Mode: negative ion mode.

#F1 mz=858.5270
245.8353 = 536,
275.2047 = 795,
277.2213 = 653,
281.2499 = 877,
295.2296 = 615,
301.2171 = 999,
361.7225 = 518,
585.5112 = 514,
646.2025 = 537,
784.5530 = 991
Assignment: Best ion formula, uncertain: C48H77NO10P-. This scan alone may not settle the call. RT 6.5 min. CE 30.

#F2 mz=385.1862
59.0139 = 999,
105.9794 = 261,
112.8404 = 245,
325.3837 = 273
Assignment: Best ion formula, uncertain: C19H29O8-. The spectrum may be mixed. RT 6.5 min. CE 30.
Assigned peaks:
59.0139 C2H3O2-

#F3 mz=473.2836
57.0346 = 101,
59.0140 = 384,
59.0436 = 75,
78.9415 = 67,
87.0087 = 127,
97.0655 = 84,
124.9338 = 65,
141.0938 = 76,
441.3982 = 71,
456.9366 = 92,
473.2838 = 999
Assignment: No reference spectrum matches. Formula candidates: C27H41N2O3S- (49% of fragment height). The spectrum may be mixed. RT 6.5 min. CE 30.

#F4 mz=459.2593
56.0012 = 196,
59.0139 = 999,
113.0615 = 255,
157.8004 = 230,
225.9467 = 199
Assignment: Best ion formula, uncertain: C23H39O9-. The spectrum may be mixed. RT 6.5 min. CE 30.
Assigned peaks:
113.0615 C6H9O2-
59.0139 C2H3O2-

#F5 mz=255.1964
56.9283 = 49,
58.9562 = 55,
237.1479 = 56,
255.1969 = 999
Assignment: Ion formula C15H27O3-; adduct and structure open. This scan alone may not settle the call. The spectrum may be mixed. RT 6.5 min. CE 30.

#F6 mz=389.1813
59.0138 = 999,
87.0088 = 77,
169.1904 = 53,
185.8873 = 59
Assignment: Best ion formula, uncertain: C18H29O9-. The spectrum may be mixed. RT 6.5 min. CE 30.
Assigned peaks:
87.0088 C3H3O3-
59.0138 C2H3O2-

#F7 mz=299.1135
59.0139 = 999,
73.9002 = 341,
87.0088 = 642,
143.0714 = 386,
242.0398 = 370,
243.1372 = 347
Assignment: Ion formula C14H19O7-; adduct and structure open. This scan alone may not settle the call. The spectrum may be mixed. RT 6.5 min. CE 30.
Assigned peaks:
143.0714 C7H11O3-
87.0088 C3H3O3-
59.0139 C2H3O2-

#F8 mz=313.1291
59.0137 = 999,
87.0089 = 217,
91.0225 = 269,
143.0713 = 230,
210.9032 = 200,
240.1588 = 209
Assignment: Best ion formula, uncertain: C15H21O7-. This scan alone may not settle the call. The spectrum may be mixed. RT 6.5 min. CE 30.
Assigned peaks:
143.0713 C7H11O3-
87.0089 C3H3O3-
59.0137 C2H3O2-

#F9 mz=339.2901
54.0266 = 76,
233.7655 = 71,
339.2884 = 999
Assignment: Best ion formula, uncertain: C21H39O3-. This scan alone may not settle the call. The spectrum may be mixed. RT 6.5 min. CE 30.

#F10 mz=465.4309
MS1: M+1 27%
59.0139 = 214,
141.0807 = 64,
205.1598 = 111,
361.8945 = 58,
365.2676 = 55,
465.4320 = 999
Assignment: Best ion formula, uncertain: C30H57O3-. This scan alone may not settle the call. RT 6.5 min. CE 30.
Assigned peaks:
465.4320 precursor
205.1598 C14H21O-
59.0139 C2H3O2-

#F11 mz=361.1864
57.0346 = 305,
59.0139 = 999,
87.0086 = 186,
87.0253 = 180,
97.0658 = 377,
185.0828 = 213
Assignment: Best ion formula, uncertain: C17H29O8-. The spectrum may be mixed. RT 6.5 min. CE 30.
Assigned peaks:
185.0828 C9H13O4-
97.0658 C6H9O-
87.0086 C3H3O3-
59.0139 C2H3O2-
57.0346 C3H5O-

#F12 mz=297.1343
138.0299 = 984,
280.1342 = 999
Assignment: Best ion formula, uncertain: C15H21O6-. This scan alone may not settle the call. The spectrum may be mixed. RT 6.5 min. CE 30.

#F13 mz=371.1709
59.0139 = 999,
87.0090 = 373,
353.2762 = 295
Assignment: Best ion formula, uncertain: C18H27O8-. The spectrum may be mixed. RT 6.5 min. CE 30.
Assigned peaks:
87.0090 C3H3O3-
59.0139 C2H3O2-

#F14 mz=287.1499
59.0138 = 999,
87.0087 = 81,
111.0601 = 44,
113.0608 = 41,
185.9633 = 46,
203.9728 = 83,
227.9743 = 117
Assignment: Best ion formula, uncertain: C14H23O6-. The spectrum may be mixed. RT 6.5 min. CE 30.
Assigned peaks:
113.0608 C6H9O2-
87.0087 C3H3O3-
59.0138 C2H3O2-

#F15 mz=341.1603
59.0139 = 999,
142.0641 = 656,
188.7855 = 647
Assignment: Best ion formula, uncertain: C17H25O7-. The spectrum may be mixed. RT 6.5 min. CE 30.
Assigned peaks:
59.0139 C2H3O2-

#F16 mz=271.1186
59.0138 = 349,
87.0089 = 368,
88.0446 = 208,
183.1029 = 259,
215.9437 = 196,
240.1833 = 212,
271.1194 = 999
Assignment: Ion formula C13H19O6-; adduct and structure open. This scan alone may not settle the call. The spectrum may be mixed. RT 6.5 min. CE 30.
Assigned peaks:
271.1194 precursor
183.1029 C10H15O3- loss of C3H4O3
87.0089 C3H3O3-
59.0138 C2H3O2-

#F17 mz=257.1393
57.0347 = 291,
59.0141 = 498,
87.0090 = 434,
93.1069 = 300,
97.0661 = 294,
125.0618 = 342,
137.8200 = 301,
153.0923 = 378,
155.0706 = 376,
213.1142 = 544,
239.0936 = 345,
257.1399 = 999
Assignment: Ion formula C13H21O5-; adduct and structure open. The spectrum may be mixed. RT 6.5 min. CE 30.
Assigned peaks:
257.1399 precursor
155.0706 C8H11O3-
153.0923 C9H13O2-
97.0661 C6H9O-
87.0090 C3H3O3-
59.0141 C2H3O2-
57.0347 C3H5O-

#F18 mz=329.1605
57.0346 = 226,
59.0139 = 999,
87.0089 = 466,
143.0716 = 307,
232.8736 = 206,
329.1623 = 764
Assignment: Best ion formula, uncertain: C16H25O7-. The spectrum may be mixed. RT 6.5 min. CE 30.
Assigned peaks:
329.1623 precursor
143.0716 C7H11O3-
87.0089 C3H3O3-
59.0139 C2H3O2-
57.0346 C3H5O-

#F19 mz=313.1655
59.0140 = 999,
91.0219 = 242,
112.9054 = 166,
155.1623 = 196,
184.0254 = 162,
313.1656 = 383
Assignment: Best ion formula, uncertain: C16H25O6-. This scan alone may not settle the call. The spectrum may be mixed. RT 6.5 min. CE 30.
Assigned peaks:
313.1656 precursor
59.0140 C2H3O2-

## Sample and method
Organism or sample type: Caenorhabditis elegans
Mass spectrometer: Thermo Orbitrap ID-X Tribrid
Medium: NGM plates with OP50, 51 mM NaCl
Genotype: wild type
Method: negative mode lipidomics, C18
Time: day 1 adult
Material: whole worms (day 1 adults)
Sample metadata: sample source: C.Elegans tissue
Dataset: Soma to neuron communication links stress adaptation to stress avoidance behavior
